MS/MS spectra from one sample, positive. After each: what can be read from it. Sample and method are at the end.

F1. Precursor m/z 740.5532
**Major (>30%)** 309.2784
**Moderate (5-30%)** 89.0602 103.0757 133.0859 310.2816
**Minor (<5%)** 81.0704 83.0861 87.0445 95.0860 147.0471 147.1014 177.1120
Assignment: C38H78NO12+; most likely C38H74O12 as [M+NH4]+. No structure assigned. Eluted at 491 s.

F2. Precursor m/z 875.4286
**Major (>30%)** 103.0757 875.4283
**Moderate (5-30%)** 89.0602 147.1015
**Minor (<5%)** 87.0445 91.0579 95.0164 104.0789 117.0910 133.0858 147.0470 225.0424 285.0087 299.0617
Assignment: Low-mass fragments fit 103.0757 C5H11O2+, 89.0602 C4H9O2+. Eluted at 539 s.

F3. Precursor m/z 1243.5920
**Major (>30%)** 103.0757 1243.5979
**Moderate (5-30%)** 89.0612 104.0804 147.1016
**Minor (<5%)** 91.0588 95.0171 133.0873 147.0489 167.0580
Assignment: Low-mass fragments fit 147.1016 C7H15O3+, 103.0757 C5H11O2+. Eluted at 587 s.

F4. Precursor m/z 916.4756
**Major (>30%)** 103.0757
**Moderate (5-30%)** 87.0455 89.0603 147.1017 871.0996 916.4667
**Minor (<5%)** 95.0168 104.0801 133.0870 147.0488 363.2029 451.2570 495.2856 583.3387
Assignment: Low-mass fragments fit 147.1017 C7H15O3+, 103.0757 C5H11O2+, 89.0603 C4H9O2+. Eluted at 647 s.

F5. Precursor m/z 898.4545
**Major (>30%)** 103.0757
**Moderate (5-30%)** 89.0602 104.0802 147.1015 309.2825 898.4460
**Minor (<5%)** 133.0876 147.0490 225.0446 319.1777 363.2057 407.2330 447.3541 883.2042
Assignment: Low-mass fragments fit 147.1015 C7H15O3+, 103.0757 C5H11O2+, 89.0602 C4H9O2+. Eluted at 647 s.

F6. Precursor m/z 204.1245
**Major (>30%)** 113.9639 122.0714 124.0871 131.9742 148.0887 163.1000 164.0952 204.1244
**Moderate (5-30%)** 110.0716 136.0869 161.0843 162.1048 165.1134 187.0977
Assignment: Ion formula C10H14N5+; adduct and structure open. This scan alone may not settle the call. Some main peaks are unassigned, so the spectrum may be mixed. Eluted at 649 s.

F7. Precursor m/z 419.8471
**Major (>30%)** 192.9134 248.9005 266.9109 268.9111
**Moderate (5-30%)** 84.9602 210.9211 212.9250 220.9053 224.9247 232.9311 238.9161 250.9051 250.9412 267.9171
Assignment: Likely inorganic or metal-containing ion. Eluted at 664 s.

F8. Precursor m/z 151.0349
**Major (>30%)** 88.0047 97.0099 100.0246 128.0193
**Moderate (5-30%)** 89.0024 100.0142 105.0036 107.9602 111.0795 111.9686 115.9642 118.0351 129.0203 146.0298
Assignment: Not annotated. Eluted at 665 s.

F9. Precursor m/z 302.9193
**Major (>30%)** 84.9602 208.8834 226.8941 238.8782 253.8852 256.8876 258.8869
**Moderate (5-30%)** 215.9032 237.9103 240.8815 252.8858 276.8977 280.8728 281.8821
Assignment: Likely inorganic or metal-containing ion. Eluted at 665 s.

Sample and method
Organism: Homo sapiens
Acquired on: Q Exactive
Preparation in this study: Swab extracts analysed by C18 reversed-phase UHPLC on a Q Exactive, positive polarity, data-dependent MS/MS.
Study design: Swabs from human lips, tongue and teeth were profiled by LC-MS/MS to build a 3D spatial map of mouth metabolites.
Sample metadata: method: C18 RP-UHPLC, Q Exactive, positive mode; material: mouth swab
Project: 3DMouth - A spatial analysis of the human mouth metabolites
